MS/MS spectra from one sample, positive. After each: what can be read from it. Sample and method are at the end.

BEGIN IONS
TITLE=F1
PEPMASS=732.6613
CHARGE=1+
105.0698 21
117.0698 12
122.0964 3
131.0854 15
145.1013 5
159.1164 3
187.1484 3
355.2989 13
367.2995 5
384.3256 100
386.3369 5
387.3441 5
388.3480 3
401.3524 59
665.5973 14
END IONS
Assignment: Fragments with one fitting formula: 131.0854 C10H11+, 117.0698 C9H9+, 105.0698 C8H9+. Candidate ion formulas, none certain: C45H86N3O4+ (score 0.12, explains 94%). Eluted at 14.5 min.

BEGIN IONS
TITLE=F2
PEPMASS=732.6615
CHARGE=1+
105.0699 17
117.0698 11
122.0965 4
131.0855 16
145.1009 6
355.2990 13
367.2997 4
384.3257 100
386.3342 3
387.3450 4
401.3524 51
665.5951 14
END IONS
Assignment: Fragments with one fitting formula: 145.1009 C11H13+, 131.0855 C10H11+, 117.0698 C9H9+, 105.0699 C8H9+. Eluted at 14.4 min.

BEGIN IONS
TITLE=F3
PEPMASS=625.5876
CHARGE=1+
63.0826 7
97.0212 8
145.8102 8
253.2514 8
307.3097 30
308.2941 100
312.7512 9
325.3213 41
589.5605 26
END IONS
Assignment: [M+H]+ of C38H76N2O4; a weak lead is CCCCCCC(O)CCCCCCCCCCC(=O)NCCNC(=O)CCCCCCCCCCC(O)CCCCCC or something close to it. Class: Fatty Acyls. Eluted at 14.5 min.
Candidates for C38H76N2O4 [M+H]+, with the chance of each: CCCCCCC(O)CCCCCCCCCCC(=O)NCCNC(=O)CCCCCCCCCCC(O)CCCCCC (0.54); none of these (0.46)
Fragment ions: 253.2514 C17H33O+; 307.3097 C20H39N2+; 308.2941 C20H38NO+; 325.3213 C20H41N2O+

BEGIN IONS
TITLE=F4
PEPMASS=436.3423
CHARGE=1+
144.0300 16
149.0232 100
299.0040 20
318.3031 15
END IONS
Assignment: Best ion formula, uncertain: C26H46NO4+. Class: Benzene and substituted derivatives. Eluted at 14.4 min.
Fragment ions: 149.0232 C8H5O3+

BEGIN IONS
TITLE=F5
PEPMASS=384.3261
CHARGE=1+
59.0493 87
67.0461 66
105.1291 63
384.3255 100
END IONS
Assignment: Best ion formula, uncertain: C26H42NO+. Eluted at 14.5 min.

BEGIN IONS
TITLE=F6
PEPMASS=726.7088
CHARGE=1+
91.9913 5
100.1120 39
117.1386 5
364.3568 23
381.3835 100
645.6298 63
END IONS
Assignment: Best ion formula, uncertain: C44H92N3O4+. This ion alone may not settle the call. Eluted at 14.4 min.
Fragment ions: 100.1120 C6H14N+; 117.1386 C6H17N2+; 364.3568 C24H46NO+; 381.3835 C24H49N2O+; 645.6298 C42H81N2O2+ loss of C2H11NO2

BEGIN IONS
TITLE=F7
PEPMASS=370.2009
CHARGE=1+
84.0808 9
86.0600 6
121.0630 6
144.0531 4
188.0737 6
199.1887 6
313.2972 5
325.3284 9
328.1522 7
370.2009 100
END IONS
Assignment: Best ion formula, uncertain: C22H28NO4+. This spectrum alone may not be enough to confirm it. Eluted at 14.4 min.

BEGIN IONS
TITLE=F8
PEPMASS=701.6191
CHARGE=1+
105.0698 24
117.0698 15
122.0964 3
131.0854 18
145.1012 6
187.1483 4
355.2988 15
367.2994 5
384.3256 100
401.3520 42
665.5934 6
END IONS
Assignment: [M+H]+ of C44H80N2O4; a weak lead is CCCCCCC(O)CCCCCCCCCCC(=O)NCc1cccc(CNC(=O)CCCCCCCCCCC(O)CCCCCC)c1 or something close to it. Class: Fatty Acyls. Eluted at 14.4 min.
Candidates for C44H80N2O4 [M+H]+, with the chance of each: CCCCCCC(O)CCCCCCCCCCC(=O)NCc1cccc(CNC(=O)CCCCCCCCCCC(O)CCCCCC)c1 (0.54); none of these (0.46)
Fragment ions: 105.0698 C8H9+; 117.0698 C9H9+; 131.0854 C10H11+; 145.1012 C11H13+; 187.1483 C14H19+; 355.2988 C25H39O+; 367.2994 C26H39O+; 384.3256 C26H42NO+; 401.3520 C26H45N2O+

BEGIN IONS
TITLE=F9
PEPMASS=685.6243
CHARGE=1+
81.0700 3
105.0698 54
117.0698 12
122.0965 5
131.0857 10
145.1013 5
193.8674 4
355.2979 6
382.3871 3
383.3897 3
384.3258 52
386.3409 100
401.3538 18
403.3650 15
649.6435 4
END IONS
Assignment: Best ion formula, uncertain: C44H81N2O3+. Eluted at 14.4 min.
Candidates for C44H80N2O3 [M+H]+, with the chance of each: CCCCCCCCCCCCCCCCCC(=O)NCc1cccc(CNC(=O)CCCCCCCCCCC(O)CCCCCC)c1 (0.15); CCCCCCCCCCCCCCCCCC(=O)NCc1ccc(CNC(=O)CCCCCCCCCCC(O)CCCCCC)cc1 (in silico) (0.04); none of these (0.81)
Fragment ions: 105.0698 C8H9+; 117.0698 C9H9+; 122.0965 C8H12N+; 131.0857 C10H11+; 145.1013 C11H13+; 355.2979 C25H39O+; 384.3258 C26H42NO+; 386.3409 C26H44NO+; 401.3538 C26H45N2O+

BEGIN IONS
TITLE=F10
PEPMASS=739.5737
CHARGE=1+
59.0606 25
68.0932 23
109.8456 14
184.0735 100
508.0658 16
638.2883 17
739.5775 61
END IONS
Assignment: Best ion formula, uncertain: C42H80N2O6P+. Eluted at 14.4 min.
Fragment ions: 59.0606 C2H7N2+; 184.0735 C5H15NO4P+; 739.5775 C42H80N2O6P+ (precursor)

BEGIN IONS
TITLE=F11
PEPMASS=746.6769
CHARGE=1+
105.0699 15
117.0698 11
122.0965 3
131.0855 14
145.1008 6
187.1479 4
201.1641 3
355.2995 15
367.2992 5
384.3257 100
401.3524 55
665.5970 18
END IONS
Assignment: Fragments with one fitting formula: 145.1008 C11H13+, 131.0855 C10H11+, 117.0698 C9H9+, 105.0699 C8H9+. Candidate ion formulas, none certain: C46H88N3O4+ (score 0.27, explains 100%). Eluted at 14.4 min.

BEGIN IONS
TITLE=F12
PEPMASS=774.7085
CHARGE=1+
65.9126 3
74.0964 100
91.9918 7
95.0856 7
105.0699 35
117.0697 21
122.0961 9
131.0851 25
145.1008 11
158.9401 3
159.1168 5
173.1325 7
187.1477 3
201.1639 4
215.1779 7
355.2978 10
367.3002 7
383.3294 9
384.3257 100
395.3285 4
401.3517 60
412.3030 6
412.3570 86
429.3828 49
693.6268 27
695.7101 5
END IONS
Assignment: Fragments with one fitting formula: 173.1325 C13H17+, 145.1008 C11H13+, 131.0851 C10H11+, 122.0961 C8H12N+, 117.0697 C9H9+, 105.0699 C8H9+, 95.0856 C7H11+, 74.0964 C4H12N+. Eluted at 14.5 min.

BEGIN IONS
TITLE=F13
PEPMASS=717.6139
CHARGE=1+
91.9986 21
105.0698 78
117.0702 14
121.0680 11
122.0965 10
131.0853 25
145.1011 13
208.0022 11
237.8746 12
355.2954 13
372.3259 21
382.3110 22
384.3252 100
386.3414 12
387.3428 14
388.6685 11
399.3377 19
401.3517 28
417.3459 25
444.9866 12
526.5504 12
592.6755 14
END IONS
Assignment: Fragments with one fitting formula: 145.1011 C11H13+, 131.0853 C10H11+, 122.0965 C8H12N+, 117.0702 C9H9+, 105.0698 C8H9+. Candidate ion formulas, none certain: C44H81N2O5+ (score 0.24, explains 77%). Eluted at 14.5 min.

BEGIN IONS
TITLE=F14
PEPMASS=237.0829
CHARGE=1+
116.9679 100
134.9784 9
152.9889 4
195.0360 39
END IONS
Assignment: Probably not a sample metabolite as such: calcium adduct ion, CaC8H21O3S+. Eluted at 14.4 min.

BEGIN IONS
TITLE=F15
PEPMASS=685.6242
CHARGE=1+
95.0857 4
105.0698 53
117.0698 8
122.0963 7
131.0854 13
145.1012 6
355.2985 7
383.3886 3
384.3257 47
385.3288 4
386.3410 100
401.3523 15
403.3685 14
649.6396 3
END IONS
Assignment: Ion C44H81N2O3+, likely [M+H]+ of C44H80N2O3; structure open. Class: Fatty Acyls. Eluted at 14.5 min.
Candidates for C44H80N2O3 [M+H]+, with the chance of each: CCCCCCCCCCCCCCCCCC(=O)NCc1cccc(CNC(=O)CCCCCCCCCCC(O)CCCCCC)c1 (0.30); none of these (0.70)
Fragment ions: 105.0698 C8H9+; 117.0698 C9H9+; 122.0963 C8H12N+; 131.0854 C10H11+; 145.1012 C11H13+; 355.2985 C25H39O+; 384.3257 C26H42NO+; 386.3410 C26H44NO+; 401.3523 C26H45N2O+; 403.3685 C26H47N2O+

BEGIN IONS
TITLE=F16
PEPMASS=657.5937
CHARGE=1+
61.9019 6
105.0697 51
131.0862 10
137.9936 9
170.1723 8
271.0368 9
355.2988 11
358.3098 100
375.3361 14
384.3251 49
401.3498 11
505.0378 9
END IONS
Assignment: Best ion formula, uncertain: C42H77N2O3+. Eluted at 14.4 min.
Fragment ions: 105.0697 C8H9+; 131.0862 C10H11+; 355.2988 C25H39O+; 358.3098 C24H40NO+; 375.3361 C24H43N2O+; 384.3251 C26H42NO+

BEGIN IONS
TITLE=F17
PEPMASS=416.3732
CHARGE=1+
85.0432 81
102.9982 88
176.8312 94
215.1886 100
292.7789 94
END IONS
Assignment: Best ion formula, uncertain: C24H50NO4+. Much of the strong signal is not assigned to this ion. Eluted at 14.5 min.

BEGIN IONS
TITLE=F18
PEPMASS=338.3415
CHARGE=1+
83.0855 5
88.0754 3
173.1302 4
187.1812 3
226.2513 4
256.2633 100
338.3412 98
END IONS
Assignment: Ion C22H44NO+, likely [M+H]+ of C22H43NO; structure open. Eluted at 14.4 min.
Candidates for C22H43NO [M+H]+, with the chance of each: N-cyclohexylhexadecanamide, CCCCCCCCCCCCCCCC(=O)NC1CCCCC1 (0.11); none of these (0.89)
Fragment ions: 83.0855 C6H11+; 256.2633 C16H34NO+ loss of C6H10; 338.3412 C22H44NO+ (precursor)

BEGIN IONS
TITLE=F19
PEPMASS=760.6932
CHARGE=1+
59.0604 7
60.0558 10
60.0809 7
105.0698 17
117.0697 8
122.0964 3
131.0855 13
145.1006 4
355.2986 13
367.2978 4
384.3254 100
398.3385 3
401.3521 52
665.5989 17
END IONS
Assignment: Fragments with one fitting formula: 131.0855 C10H11+, 117.0697 C9H9+, 105.0698 C8H9+, 60.0809 C3H10N+, 59.0604 C2H7N2+. Eluted at 14.4 min.

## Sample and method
Organism: Homo sapiens
Instrument: Thermo Q Exactive Orbitrap
Time: 24 hours
Strain: A549
Genotype: wild type
Material: lung cancer cells
Method: reversed phase C30, positive mode
This injection: treatment: 10pc FBS and [U-13C6] glucose
Project: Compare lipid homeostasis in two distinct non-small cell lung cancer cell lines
